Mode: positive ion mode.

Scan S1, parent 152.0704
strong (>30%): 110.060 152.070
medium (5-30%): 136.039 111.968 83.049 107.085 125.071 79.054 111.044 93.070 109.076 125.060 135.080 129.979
Likely formula C8H9NO2 ([M+H]+, ion C8H10NO2+). Estimated probability 0.88. It comes off at 51 s.
Peaks: m/z 79.054 C6H7+ (C2H3NO2 lost); m/z 83.049 C5H7O+ (C3H3NO lost); m/z 93.070 C7H9+ (CHNO2 lost); m/z 110.060 C6H8NO+ (C2H2O lost); m/z 111.044 C6H7O2+ (C2H3N lost); m/z 125.060 C7H9O2+ (HCN lost); m/z 136.039 C7H6NO2+ (CH4 lost); m/z 152.070 C8H10NO2+ (precursor)
Possible structures for C8H9NO2 [M+H]+ (probability): 0.25 Acetaminophen, CC(=O)Nc1ccc(O)cc1; 0.05 N-(oxepin-2-yl)acetamide, CC(=O)NC1=CC=CC=CO1; 0.04 2H-azepin-3-yl acetate, CC(=O)OC1=CC=CC=NC1; 0.04 3-Acetamidophenol, CC(=O)Nc1cccc(O)c1; 0.62 other

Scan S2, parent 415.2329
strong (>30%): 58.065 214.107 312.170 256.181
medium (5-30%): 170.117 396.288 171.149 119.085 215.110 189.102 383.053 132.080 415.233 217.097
[M+H]+ of C22H30N4O4; a weak lead is Tentoxin, CC(C)CC1NC(=O)C(C)N(C)C(=O)CNC(=O)C(=Cc2ccccc2)N(C)C1=O or something close to it. Likely class: Carboxylic acids and derivatives. Estimated probability 0.68. It comes off at 54 s.
Peaks: m/z 58.065 C3H8N+; m/z 119.085 C9H11+; m/z 132.080 C9H10N+; m/z 170.117 C9H16NO2+; m/z 171.149 C9H19N2O+; m/z 189.102 C11H13N2O+; m/z 214.107 C10H16NO4+; m/z 217.097 C12H13N2O2+; m/z 256.181 C16H22N3+; m/z 312.170 C18H22N3O2+; m/z 415.233 C22H31N4O4+ (precursor)
Possible structures for C22H30N4O4 [M+H]+ (probability): 0.68 Tentoxin, CC(C)CC1NC(=O)C(C)N(C)C(=O)CNC(=O)C(=Cc2ccccc2)N(C)C1=O; 0.03 CC(C)CC1NC(=O)C(=Cc2ccccc2)N(C)C(=O)CNC(=O)C(C)N(C)C1=O; 0.29 other

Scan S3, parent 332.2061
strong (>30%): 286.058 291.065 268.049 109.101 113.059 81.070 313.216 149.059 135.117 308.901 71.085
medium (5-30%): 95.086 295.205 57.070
Likely formula C16H26O6 ([M+NH4]+, ion C16H30NO6+). This scan alone may not settle the call. Estimated probability 0.72. It comes off at 55 s.
Peaks: m/z 57.070 C4H9+; m/z 71.085 C5H11+; m/z 81.070 C6H9+; m/z 95.086 C7H11+; m/z 109.101 C8H13+; m/z 113.059 C6H9O2+; m/z 135.117 C10H15+; m/z 149.059 C9H9O2+

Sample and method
Species: Alternaria
Instrument: Q Exactive
Preparation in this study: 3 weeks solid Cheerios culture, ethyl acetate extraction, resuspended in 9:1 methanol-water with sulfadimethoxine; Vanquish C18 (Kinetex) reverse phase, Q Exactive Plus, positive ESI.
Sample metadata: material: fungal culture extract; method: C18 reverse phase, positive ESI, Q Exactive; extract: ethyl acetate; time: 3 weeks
Title: Chemical and Genetic Fungal Diversity
